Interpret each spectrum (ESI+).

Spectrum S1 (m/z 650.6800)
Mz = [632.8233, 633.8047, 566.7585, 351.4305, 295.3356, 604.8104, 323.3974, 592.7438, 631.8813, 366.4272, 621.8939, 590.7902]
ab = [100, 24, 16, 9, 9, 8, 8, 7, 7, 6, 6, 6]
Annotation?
Best ion formula, uncertain: C43H88NO2+. This scan alone may not settle the call. It comes off at 4000 s.

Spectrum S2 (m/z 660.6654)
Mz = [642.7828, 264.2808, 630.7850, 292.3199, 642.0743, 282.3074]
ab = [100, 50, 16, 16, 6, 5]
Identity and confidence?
Composition C44H86NO2+; not identified further. This scan alone may not settle the call. Much of the strong signal is not assigned to this ion. It comes off at 4008 s.

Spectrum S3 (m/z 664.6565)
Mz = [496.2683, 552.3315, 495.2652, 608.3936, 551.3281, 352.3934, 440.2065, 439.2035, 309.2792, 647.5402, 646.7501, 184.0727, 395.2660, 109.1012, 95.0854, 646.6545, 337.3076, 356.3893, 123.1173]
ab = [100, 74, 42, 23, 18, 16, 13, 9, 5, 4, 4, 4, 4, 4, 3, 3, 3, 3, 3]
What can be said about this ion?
Best ion formula, uncertain: C43H86NO3+. Much of the strong signal is not assigned to this ion. It comes off at 3967 s.

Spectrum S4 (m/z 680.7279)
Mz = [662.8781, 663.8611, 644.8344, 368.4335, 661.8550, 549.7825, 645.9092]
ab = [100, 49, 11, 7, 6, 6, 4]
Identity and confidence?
Reads as inorganic or metal-containing ion. This scan alone may not settle the call. It comes off at 4005 s.

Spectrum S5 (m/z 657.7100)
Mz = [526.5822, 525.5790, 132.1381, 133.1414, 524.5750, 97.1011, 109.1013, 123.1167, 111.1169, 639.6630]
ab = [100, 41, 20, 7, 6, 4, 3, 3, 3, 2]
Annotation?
Reads as inorganic or metal-containing ion. It comes off at 3967 s.

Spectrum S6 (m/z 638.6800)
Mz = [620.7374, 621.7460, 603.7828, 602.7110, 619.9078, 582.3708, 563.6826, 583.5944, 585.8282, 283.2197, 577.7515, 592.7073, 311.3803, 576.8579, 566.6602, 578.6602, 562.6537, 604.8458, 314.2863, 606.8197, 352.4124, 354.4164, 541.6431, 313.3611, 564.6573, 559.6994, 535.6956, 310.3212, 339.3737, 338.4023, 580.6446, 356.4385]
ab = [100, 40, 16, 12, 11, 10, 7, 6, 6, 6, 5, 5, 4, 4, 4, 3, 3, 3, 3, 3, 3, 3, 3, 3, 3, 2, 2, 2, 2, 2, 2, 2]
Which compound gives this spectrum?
Best ion formula, uncertain: C42H88NO2+. This scan alone may not settle the call. It comes off at 3989 s.

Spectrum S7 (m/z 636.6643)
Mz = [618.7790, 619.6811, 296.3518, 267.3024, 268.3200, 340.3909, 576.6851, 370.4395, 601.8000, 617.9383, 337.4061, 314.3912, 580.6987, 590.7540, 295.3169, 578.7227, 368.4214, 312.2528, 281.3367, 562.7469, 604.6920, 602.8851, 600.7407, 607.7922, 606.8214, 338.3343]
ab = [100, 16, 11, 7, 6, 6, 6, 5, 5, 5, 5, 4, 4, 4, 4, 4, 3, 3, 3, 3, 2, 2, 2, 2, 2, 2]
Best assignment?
Best ion formula, uncertain: C42H86NO2+. It comes off at 3986 s.

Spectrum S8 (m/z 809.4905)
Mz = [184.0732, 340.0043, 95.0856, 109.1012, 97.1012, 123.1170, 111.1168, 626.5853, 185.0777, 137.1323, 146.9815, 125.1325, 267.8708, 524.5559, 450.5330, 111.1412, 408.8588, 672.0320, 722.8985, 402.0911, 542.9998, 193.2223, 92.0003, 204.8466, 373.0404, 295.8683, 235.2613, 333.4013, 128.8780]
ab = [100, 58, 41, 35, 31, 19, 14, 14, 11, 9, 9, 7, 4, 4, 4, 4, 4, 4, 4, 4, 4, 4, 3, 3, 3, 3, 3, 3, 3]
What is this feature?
Low-mass fragments fit 137.1323 C10H17+, 125.1325 C9H17+, 123.1170 C9H15+, 111.1168 C8H15+, 109.1012 C8H13+, 97.1012 C7H13+, 95.0856 C7H11+. It comes off at 4016 s.

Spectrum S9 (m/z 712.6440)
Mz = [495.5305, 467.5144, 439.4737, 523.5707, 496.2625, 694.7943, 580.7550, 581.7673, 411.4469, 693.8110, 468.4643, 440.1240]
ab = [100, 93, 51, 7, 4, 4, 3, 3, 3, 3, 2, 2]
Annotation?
Composition C43H86NO6+; not identified further. This scan alone may not settle the call. It comes off at 4018 s.

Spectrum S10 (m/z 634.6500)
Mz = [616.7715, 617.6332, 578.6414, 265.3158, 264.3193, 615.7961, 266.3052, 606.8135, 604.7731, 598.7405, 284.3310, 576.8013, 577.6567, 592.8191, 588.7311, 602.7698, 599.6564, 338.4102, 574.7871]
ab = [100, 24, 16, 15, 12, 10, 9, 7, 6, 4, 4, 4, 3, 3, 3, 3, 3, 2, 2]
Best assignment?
Best ion formula, uncertain: C42H84NO2+. This scan alone may not settle the call. It comes off at 3984 s.

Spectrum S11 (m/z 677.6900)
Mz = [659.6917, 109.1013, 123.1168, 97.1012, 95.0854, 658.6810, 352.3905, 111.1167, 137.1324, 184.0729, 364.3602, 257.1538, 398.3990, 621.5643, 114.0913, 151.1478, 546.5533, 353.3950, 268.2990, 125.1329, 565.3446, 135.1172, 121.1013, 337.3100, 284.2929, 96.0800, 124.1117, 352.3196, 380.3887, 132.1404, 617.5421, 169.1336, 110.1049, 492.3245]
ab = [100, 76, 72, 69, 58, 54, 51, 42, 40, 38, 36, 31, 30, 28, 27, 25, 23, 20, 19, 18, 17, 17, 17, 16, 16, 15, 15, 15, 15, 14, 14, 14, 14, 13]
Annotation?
Low-mass fragments fit 151.1478 C11H19+, 137.1324 C10H17+, 135.1172 C10H15+, 125.1329 C9H17+, 124.1117 C8H14N+, 123.1168 C9H15+, 121.1013 C9H13+, 111.1167 C8H15+, 109.1013 C8H13+, 97.1012 C7H13+, 95.0854 C7H11+. It comes off at 3998 s.

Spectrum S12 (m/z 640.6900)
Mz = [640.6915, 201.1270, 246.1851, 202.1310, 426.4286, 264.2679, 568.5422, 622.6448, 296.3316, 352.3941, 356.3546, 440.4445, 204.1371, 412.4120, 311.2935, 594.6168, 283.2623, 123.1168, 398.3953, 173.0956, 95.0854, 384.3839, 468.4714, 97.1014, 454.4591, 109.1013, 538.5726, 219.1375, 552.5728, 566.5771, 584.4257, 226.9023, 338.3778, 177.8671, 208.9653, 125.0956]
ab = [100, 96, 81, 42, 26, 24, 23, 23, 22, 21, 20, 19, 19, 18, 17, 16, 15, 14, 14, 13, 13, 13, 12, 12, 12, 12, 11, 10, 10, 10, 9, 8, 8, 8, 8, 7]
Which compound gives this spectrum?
Low-mass fragments fit 123.1168 C9H15+, 109.1013 C8H13+, 97.1014 C7H13+, 95.0854 C7H11+. It comes off at 4004 s.

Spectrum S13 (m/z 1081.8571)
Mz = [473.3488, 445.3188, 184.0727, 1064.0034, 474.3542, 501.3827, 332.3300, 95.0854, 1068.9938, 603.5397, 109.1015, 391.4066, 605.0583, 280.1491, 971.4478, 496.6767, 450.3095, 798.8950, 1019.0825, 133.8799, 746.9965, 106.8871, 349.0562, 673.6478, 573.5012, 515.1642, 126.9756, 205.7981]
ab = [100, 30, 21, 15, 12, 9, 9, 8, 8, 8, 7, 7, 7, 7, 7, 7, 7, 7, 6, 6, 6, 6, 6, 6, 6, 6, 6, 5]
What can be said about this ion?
Low-mass fragments fit 109.1015 C8H13+, 95.0854 C7H11+. It comes off at 4000 s.

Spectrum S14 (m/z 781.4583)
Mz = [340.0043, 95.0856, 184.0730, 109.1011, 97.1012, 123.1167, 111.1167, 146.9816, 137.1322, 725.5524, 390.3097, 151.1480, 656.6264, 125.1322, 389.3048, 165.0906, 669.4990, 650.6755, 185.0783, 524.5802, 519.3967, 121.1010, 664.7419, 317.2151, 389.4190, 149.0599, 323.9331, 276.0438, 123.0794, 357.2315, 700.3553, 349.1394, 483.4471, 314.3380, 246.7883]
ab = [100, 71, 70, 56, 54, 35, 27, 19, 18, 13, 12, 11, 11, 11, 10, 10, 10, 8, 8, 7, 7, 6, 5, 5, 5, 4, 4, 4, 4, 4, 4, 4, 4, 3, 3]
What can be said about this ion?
Low-mass fragments fit 151.1480 C11H19+, 137.1322 C10H17+, 125.1322 C9H17+, 123.1167 C9H15+, 121.1010 C9H13+, 111.1167 C8H15+, 109.1011 C8H13+, 97.1012 C7H13+, 95.0856 C7H11+. It comes off at 3993 s.

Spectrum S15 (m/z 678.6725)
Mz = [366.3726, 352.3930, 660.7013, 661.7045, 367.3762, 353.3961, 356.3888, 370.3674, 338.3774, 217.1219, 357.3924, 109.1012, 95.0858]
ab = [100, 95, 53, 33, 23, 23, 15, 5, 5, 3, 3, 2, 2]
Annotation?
Reads as inorganic or metal-containing ion. This scan alone may not settle the call. It comes off at 4019 s.

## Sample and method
Organism or sample type: Homo sapiens
Acquired on: LTQ Orbitrap Velos
Method: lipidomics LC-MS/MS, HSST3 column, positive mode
Time: 48 h
Treatment: mock infection (control)
Material: primary lung fibroblasts
Project: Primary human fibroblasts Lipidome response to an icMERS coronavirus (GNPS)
